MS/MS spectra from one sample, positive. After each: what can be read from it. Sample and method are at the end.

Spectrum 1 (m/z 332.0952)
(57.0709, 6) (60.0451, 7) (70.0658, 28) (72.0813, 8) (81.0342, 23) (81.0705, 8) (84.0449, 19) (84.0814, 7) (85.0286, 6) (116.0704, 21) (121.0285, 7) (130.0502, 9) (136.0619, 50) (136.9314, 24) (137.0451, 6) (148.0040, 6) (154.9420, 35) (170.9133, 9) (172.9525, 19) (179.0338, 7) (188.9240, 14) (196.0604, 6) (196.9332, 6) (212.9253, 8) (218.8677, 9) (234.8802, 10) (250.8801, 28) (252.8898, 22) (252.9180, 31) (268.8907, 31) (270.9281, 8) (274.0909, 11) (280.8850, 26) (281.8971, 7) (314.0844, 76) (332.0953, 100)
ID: Composition C11H19NNaO9+; not identified further. This scan alone may not settle the call. Some main peaks are unassigned, so the spectrum may be mixed. Retention time: 40 s.

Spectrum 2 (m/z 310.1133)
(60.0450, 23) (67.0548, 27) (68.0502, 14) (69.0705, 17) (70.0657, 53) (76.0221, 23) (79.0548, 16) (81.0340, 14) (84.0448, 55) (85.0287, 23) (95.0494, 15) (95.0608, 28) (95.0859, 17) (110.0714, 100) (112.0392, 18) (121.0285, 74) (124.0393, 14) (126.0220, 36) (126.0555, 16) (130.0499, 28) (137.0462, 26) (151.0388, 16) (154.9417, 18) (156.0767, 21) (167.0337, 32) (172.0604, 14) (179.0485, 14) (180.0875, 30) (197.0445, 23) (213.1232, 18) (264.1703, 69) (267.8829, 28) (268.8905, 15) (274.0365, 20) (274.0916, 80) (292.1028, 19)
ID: Composition C11H20NO9+; not identified further. Confidence 0.93. Retention time: 40 s.
Peak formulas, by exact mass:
- 60.0450: C2H6NO+
- 67.0548: C5H7+
- 68.0502: C4H6N+
- 69.0705: C5H9+
- 70.0657: C4H8N+
- 79.0548: C6H7+
- 81.0340: C5H5O+
- 84.0448: C4H6NO+
- 85.0287: C4H5O2+
- 95.0494: C6H7O+
- 95.0859: C7H11+
- 112.0392: C5H6NO2+
- 121.0285: C7H5O2+
- 124.0393: C6H6NO2+
- 126.0555: C6H8NO2+
- 130.0499: C5H8NO3+
- 151.0388: C8H7O3+
- 167.0337: C8H7O4+
- 172.0604: C7H10NO4+
- 180.0875: C6H14NO5+
- 197.0445: C9H9O5+
- 292.1028: C11H18NO8+ loss of H2O

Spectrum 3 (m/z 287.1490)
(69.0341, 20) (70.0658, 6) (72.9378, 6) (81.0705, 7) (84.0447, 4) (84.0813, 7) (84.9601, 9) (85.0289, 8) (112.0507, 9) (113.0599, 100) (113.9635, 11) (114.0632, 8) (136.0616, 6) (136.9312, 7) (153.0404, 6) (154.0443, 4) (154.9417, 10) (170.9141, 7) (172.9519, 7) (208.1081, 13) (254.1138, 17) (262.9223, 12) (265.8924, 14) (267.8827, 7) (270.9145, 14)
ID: [M+H]+ of C14H22O6; best candidate, uncertain: C=C(C)C(=O)OCCOCCOCCOC(=O)C(=C)C. Confidence 0.60. Retention time: 40 s.
Peak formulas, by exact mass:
- 69.0341: C4H5O+
- 81.0705: C6H9+
- 85.0289: C4H5O2+
- 113.0599: C6H9O2+
- 153.0404: C4H9O6+
Chance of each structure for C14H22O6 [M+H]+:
- C=C(C)C(=O)OCCOCCOCCOC(=O)C(=C)C (0.60)
- other (0.40)

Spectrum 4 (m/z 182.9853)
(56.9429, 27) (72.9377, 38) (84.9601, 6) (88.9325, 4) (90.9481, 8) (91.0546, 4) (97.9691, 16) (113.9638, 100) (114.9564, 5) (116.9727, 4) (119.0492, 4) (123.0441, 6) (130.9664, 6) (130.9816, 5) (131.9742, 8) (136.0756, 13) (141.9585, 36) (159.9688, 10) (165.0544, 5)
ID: Likely inorganic or metal-containing ion. Confidence 0.80. Retention time: 41 s.

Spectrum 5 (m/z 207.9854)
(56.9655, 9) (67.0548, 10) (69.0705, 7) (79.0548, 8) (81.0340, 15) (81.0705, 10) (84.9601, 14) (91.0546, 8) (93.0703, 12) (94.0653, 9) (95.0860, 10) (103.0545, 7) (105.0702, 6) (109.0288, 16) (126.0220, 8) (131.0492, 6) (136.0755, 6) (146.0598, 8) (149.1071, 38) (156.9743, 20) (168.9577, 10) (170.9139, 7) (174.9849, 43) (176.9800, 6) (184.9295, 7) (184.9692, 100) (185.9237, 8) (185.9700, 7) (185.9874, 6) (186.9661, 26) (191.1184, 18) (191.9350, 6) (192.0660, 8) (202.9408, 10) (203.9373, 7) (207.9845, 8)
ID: Likely inorganic or metal-containing ion. This scan alone may not settle the call. Confidence 0.78. Retention time: 42 s.

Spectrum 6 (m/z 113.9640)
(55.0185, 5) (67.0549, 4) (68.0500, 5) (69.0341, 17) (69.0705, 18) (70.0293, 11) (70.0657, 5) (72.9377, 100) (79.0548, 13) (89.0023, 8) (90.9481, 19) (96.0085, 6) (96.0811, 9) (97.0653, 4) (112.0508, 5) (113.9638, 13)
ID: Probably not a sample metabolite as such: iron adduct ion, FeC2H4NO+. This scan alone may not settle the call. Confidence 0.95. Retention time: 42 s.

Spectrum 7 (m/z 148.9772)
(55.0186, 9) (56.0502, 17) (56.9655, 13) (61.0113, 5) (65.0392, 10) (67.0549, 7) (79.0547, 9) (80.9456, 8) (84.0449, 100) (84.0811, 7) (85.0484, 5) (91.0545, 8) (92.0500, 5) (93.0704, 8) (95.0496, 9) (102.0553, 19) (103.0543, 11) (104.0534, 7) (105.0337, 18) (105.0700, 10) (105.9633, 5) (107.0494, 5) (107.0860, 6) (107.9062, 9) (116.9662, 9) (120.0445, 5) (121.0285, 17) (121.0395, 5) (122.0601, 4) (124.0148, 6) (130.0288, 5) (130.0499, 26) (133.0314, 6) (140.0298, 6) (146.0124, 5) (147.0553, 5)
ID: No formula scored well. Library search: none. Retention time: 42 s.

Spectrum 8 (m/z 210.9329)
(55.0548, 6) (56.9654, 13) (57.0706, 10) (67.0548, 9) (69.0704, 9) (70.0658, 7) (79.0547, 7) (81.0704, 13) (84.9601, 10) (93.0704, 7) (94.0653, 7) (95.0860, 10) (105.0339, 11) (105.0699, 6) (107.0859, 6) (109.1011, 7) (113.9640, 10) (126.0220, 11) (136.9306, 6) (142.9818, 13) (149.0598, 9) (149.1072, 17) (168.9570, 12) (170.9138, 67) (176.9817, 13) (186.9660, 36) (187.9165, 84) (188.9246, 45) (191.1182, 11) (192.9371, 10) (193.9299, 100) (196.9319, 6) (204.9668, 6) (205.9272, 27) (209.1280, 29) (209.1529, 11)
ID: No formula scored well. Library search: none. Retention time: 43 s.

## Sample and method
Instrument: Q Exactive
Preparation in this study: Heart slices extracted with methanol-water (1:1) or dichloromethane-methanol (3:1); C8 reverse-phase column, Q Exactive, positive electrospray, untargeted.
Run type: pooled QC
Method: C8 column, positive mode, Q Exactive
Data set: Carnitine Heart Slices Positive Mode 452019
